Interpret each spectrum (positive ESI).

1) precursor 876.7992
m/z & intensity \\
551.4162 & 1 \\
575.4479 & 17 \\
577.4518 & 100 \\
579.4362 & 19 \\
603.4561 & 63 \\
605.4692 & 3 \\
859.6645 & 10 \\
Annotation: Ion formula probably C55H106NO6+. This scan alone may not settle the call. Some main peaks are unassigned, so the spectrum may be mixed. Observed at 28.2 min.

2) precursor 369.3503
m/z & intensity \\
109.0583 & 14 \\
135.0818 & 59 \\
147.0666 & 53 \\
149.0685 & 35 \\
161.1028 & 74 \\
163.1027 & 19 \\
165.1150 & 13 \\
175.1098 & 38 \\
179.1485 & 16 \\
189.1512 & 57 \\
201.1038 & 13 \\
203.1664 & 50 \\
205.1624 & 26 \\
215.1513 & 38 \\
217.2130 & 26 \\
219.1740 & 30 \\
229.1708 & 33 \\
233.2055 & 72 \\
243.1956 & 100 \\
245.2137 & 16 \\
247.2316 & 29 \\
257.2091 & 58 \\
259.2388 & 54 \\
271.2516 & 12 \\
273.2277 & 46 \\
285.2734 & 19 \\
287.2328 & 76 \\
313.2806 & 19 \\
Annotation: The ion is C27H45+. This scan alone may not settle the call. Some main peaks are unassigned, so the spectrum may be mixed. Observed at 28.2 min.

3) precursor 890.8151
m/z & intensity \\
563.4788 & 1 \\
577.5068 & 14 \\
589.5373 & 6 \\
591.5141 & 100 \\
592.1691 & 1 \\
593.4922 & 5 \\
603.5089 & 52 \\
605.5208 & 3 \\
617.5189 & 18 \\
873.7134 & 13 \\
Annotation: The ion is C56H108NO6+. Some main peaks are unassigned, so the spectrum may be mixed. Observed at 28.3 min.

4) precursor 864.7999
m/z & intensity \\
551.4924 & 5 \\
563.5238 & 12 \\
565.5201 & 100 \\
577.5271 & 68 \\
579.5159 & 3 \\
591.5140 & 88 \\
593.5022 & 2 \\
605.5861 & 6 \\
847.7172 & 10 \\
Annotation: Ion formula probably C54H106NO6+. This scan alone may not settle the call. Observed at 28.3 min.

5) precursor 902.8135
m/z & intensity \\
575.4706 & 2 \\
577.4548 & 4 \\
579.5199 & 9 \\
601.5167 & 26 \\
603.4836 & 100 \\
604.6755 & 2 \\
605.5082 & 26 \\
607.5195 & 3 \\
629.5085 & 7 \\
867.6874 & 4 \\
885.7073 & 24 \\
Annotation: The ion is C57H108NO6+. This scan alone may not settle the call. Observed at 28.4 min.
Peak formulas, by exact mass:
- 601.5167 C39H69O4+
- 603.4836 C37H65NO5+•

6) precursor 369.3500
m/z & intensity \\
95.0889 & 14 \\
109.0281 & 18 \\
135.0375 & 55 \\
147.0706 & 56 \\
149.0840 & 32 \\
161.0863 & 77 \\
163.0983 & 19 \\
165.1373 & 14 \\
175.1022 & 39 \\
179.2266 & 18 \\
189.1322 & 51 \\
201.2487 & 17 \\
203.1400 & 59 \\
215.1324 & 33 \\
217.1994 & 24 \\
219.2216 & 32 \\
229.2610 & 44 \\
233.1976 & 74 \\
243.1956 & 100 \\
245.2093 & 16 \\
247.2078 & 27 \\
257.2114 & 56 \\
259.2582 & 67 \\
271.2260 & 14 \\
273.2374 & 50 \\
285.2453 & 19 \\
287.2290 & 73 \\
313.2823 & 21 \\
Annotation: The ion is C27H45+. This scan alone may not settle the call. Some main peaks are unassigned, so the spectrum may be mixed. Observed at 28.4 min.

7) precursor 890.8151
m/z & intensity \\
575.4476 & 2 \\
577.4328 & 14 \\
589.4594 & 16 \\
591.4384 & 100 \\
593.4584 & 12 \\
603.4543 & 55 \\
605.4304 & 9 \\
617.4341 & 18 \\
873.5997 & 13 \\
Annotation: The ion is C56H108NO6+. This scan alone may not settle the call. Some main peaks are unassigned, so the spectrum may be mixed. Observed at 28.4 min.

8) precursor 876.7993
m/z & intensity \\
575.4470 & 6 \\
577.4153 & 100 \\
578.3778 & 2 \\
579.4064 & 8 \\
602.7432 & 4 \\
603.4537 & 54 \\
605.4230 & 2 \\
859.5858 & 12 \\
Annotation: Ion formula probably C55H106NO6+. Some main peaks are unassigned, so the spectrum may be mixed. Observed at 28.4 min.

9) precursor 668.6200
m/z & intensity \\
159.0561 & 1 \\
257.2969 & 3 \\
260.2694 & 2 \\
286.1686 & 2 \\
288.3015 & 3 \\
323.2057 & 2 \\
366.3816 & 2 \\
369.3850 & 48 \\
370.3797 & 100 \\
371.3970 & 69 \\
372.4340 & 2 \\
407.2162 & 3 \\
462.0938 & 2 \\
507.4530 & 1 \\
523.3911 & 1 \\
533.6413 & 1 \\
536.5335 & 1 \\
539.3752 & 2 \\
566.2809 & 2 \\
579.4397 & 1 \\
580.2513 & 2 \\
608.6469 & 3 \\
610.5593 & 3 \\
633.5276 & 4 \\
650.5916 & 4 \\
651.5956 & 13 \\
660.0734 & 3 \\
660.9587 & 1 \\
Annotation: Ion formula probably C41H82NO5+. This scan alone may not settle the call. Observed at 28.5 min.

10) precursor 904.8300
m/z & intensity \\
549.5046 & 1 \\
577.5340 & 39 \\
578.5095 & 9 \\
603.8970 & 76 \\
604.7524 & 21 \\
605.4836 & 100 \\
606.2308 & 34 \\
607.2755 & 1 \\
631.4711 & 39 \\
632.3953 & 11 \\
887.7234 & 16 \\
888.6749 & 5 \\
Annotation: Ion formula probably C57H110NO6+. Some main peaks are unassigned, so the spectrum may be mixed. Observed at 28.5 min.

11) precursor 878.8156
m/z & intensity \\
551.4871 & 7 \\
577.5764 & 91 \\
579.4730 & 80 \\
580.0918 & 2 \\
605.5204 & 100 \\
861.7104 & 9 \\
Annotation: Ion formula probably C55H108NO6+. Some main peaks are unassigned, so the spectrum may be mixed. Observed at 28.5 min.

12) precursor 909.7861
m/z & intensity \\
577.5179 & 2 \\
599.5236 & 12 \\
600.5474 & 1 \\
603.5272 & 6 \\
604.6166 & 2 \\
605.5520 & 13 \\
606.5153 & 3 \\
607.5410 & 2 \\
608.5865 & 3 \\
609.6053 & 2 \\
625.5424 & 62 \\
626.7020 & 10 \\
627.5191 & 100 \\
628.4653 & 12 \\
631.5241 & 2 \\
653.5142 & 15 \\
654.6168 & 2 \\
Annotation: The ion is C57H106NaO6+. This scan alone may not settle the call. Observed at 28.5 min.

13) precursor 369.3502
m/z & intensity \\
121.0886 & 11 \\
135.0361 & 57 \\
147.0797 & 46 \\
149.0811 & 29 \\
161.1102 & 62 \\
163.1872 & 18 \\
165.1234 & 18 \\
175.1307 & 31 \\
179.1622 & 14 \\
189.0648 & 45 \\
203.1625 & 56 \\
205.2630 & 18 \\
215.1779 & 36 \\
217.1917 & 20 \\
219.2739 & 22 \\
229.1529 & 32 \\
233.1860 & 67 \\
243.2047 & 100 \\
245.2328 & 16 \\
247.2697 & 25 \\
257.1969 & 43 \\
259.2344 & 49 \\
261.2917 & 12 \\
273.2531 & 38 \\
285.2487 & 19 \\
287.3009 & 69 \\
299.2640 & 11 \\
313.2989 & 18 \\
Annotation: The ion is C27H45+. This scan alone may not settle the call. Some main peaks are unassigned, so the spectrum may be mixed. Observed at 28.6 min.

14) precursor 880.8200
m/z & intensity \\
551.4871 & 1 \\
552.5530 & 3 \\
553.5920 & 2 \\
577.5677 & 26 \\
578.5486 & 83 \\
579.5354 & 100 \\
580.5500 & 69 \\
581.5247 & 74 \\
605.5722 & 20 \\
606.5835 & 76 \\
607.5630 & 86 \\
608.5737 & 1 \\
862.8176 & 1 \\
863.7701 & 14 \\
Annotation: Ion formula probably C55H108NO6+. What was isolated is the M+2 isotope of that ion. Observed at 28.6 min.

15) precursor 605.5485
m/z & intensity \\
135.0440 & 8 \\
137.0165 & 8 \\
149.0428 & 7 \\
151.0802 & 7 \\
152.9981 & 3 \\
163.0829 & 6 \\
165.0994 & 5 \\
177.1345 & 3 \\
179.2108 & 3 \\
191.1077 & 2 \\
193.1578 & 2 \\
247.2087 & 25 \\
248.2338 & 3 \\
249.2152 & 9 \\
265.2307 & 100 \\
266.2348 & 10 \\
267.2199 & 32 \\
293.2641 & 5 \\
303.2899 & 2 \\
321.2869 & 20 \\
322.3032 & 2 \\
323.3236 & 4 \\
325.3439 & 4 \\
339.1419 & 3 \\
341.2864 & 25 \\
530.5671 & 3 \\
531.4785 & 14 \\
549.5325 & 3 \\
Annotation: The ion is C39H73O4+. This scan alone may not settle the call. Some main peaks are unassigned, so the spectrum may be mixed. Observed at 28.6 min.

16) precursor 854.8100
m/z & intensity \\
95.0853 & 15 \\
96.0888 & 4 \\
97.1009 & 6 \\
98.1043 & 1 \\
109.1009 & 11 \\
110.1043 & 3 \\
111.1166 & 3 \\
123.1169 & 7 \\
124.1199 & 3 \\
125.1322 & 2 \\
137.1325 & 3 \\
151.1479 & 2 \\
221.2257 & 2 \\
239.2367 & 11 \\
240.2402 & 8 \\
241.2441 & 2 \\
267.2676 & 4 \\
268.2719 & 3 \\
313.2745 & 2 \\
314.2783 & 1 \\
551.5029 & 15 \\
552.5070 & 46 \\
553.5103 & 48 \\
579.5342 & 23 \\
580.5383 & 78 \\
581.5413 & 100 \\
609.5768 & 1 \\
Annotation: Fragments with one fitting formula: 123.1169 C9H15+, 109.1009 C8H13+, 97.1009 C7H13+, 95.0853 C7H11+. Observed at 28.6 min.

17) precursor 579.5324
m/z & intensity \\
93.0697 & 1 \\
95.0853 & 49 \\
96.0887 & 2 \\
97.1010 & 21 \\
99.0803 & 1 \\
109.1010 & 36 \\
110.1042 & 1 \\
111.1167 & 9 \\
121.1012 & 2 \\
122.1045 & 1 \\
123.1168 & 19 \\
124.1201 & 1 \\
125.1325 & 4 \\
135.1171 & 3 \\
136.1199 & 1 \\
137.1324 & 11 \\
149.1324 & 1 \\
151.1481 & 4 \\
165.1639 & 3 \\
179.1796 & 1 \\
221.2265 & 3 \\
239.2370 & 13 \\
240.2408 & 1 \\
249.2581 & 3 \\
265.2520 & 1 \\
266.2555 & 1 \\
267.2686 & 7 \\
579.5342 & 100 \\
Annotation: Ion formula probably C37H71O4+. Observed at 28.6 min.
Peak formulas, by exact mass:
- 95.0853 C7H11+
- 97.1010 C7H13+
- 109.1010 C8H13+
- 111.1167 C8H15+
- 121.1012 C9H13+
- 123.1168 C9H15+
- 125.1325 C9H17+
- 135.1171 C10H15+
- 137.1324 C10H17+
- 151.1481 C11H19+
- 165.1639 C12H21+
- 221.2265 C16H29+
- 239.2370 C16H31O+
- 249.2581 C18H33+
- 267.2686 C18H35O+
- 579.5342 C37H71O4+ (precursor)

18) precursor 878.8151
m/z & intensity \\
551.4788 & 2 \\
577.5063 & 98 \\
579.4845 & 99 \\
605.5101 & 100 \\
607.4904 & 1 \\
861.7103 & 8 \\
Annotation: Ion formula probably C55H108NO6+. Observed at 28.7 min.
Peak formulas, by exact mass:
- 577.5063 C36H67NO4+•
- 579.4845 C35H65NO5+•

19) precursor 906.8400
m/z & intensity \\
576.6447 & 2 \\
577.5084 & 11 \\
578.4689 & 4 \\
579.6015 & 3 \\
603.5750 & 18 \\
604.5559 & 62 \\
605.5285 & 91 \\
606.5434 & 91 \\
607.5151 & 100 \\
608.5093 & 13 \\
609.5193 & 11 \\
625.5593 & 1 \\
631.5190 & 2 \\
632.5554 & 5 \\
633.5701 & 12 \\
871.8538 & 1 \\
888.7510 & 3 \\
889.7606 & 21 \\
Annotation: Ion formula probably C57H110NO6+. What was isolated is the M+2 isotope of that ion. Observed at 28.7 min.

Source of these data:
MS platform: LTQ Velos ETD
Method: LC-MS/MS lipidomics, positive mode
Run type: pooled QC
Study: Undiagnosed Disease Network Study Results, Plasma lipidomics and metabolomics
